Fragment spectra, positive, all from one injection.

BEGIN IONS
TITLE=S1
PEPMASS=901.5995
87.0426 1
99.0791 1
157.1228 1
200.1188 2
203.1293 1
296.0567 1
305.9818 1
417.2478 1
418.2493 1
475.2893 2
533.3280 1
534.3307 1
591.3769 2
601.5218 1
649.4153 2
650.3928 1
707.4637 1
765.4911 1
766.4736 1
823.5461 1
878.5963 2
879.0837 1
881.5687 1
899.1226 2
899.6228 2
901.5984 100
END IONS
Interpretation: Precursor loses C6H6 to 823.5461. Low-mass fragments fit 157.1228 C9H17O2+. Elutes at 11.1 min.

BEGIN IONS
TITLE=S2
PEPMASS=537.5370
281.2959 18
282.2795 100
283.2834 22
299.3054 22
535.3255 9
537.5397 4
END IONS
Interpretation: Tentatively N-[2-(hexadecanoylamino)ethyl]hexadecanamide, CCCCCCCCCCCCCCCC(=O)NCCNC(=O)CCCCCCCCCCCCCCC or a related isomer (C34H68N2O2, [M+H]+). Likely class: Fatty Acyls. Elutes at 12.0 min.
Structure candidates for C34H68N2O2 [M+H]+, most likely first: N-[2-(hexadecanoylamino)ethyl]hexadecanamide, CCCCCCCCCCCCCCCC(=O)NCCNC(=O)CCCCCCCCCCCCCCC (0.68); not listed (0.32)
Assigned peaks: 281.2959 = C18H37N2+; 282.2795 = C18H36NO+; 299.3054 = C18H39N2O+; 537.5397 = precursor

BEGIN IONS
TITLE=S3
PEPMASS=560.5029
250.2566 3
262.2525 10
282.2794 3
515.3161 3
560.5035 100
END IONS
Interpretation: Likely the lipid Cer 34:1;O2 (C34H67NO3, [M+Na]+). Another ion of the same compound would help confirm this. Elutes at 11.4 min.
Assigned peaks: 262.2525 = C18H32N+; 282.2794 = C18H36NO+; 560.5035 = precursor

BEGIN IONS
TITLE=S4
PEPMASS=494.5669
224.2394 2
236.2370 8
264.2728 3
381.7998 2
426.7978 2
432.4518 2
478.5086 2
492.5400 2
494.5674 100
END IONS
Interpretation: Tentative composition C34H72N+. Elutes at 10.8 min.

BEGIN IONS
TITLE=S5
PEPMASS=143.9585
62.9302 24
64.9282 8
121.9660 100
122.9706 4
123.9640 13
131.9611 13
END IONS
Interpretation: Likely inorganic or metal-containing ion. Elutes at 12.0 min.

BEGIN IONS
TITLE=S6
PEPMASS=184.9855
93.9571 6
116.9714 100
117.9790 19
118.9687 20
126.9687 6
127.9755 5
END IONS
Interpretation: Likely inorganic or metal-containing ion. Elutes at 11.6 min.

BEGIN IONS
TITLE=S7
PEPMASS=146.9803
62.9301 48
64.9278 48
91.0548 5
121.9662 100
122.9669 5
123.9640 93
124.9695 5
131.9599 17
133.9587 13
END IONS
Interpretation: Likely inorganic or metal-containing ion. Elutes at 11.7 min.

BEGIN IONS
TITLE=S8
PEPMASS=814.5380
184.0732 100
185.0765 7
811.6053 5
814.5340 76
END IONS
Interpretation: Tentative composition C47H77NO8P+. A better scan would help confirm this. Elutes at 10.6 min.

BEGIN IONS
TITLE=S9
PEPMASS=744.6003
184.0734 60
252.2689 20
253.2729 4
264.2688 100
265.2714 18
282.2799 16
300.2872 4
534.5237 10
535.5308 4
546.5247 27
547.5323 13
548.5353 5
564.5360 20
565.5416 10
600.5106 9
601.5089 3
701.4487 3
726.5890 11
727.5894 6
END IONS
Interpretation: Precursor loses H2O to 726.5890, C6H12O6 to 564.5360. Tentative formulas, best first: C41H83N3O6P+, score 0.15. Elutes at 10.9 min.

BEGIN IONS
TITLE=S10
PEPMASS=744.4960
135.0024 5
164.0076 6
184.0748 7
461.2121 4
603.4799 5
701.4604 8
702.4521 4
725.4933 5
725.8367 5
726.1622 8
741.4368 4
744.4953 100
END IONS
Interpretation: Tentative composition C43H71NO7P+. Elutes at 12.7 min.

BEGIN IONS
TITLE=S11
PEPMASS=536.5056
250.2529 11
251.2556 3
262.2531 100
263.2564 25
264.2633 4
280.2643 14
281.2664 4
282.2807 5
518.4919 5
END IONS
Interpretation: A weak lead: Cer 34:2;O2, C34H65NO3, [M+H]+. Elutes at 10.9 min.
Assigned peaks: 250.2529 = C17H32N+; 262.2531 = C18H32N+; 280.2643 = C18H34NO+; 282.2807 = C18H36NO+; 518.4919 = C34H64NO2+ loss of H2O

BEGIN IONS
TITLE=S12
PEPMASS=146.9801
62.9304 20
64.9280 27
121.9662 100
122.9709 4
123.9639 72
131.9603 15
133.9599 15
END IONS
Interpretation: Likely inorganic or metal-containing ion. Elutes at 12.3 min.

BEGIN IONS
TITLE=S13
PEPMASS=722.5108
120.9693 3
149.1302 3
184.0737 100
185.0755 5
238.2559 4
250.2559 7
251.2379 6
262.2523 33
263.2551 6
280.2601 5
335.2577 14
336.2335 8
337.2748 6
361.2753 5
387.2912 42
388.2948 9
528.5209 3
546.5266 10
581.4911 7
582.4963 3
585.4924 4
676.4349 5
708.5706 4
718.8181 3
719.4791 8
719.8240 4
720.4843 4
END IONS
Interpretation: Tentative composition C41H73NO7P+. Likely class: Glycerophospholipids. Elutes at 10.6 min.
Assigned peaks: 251.2379 = C17H31O+; 262.2523 = C18H32N+; 335.2577 = C21H35O3+; 336.2335 = C23H30NO+; 337.2748 = C21H37O3+; 361.2753 = C23H37O3+; 546.5266 = C36H68NO2+ loss of C5H5O5P; 581.4911 = C39H65O3+ loss of C2H8NO4P

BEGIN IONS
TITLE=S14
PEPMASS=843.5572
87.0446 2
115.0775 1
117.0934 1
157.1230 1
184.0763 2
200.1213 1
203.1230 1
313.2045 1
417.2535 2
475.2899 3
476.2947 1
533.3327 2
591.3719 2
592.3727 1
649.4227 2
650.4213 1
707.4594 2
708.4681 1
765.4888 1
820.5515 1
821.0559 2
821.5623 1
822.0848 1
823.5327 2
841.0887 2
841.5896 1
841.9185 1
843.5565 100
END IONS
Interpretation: Low-mass fragments fit 157.1230 C9H17O2+, 87.0446 C4H7O2+. Elutes at 10.8 min.

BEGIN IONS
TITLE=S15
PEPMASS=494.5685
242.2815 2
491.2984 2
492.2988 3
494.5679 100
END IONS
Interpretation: Tentative composition C34H72N+. A better scan would help confirm this. Elutes at 11.4 min.

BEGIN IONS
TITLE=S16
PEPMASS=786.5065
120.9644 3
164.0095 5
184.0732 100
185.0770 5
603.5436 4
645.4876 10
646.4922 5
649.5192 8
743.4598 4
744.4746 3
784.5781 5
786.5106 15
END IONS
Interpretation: Tentative composition C43H74NNaO8P+. Elutes at 10.7 min.

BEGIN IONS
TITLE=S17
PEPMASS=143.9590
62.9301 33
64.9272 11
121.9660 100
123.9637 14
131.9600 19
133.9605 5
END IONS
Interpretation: Likely inorganic or metal-containing ion. Elutes at 11.6 min.

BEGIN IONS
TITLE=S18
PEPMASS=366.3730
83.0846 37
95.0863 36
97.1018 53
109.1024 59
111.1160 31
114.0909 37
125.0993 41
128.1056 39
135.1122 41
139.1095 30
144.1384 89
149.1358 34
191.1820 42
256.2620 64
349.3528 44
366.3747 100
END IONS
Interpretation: C24H48NO+; most likely C24H47NO as [M+H]+. No structure assigned. Elutes at 10.3 min.
Assigned peaks: 83.0846 = C6H11+; 95.0863 = C7H11+; 97.1018 = C7H13+; 111.1160 = C8H15+; 114.0909 = C6H12NO+; 144.1384 = C8H18NO+; 256.2620 = C16H34NO+ loss of C8H14; 366.3747 = precursor

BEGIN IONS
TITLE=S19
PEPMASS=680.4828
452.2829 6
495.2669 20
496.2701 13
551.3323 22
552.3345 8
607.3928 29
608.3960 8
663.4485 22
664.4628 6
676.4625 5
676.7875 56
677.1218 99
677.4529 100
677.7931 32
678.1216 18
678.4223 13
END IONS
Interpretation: Tentative composition C42H67NO4P+. A better scan would help confirm this. Much of the strong signal is not assigned to this ion. Elutes at 11.9 min.

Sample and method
Source given for the study: food metagenome
Mass spectrometer: maXis
Extract: ethanol-water
Material: food
Method: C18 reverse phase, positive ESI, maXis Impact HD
Title: GFOP - Food - Plate1-26;28
Tags: Food, Global FoodOmics, GFOP, Beverage
MassIVE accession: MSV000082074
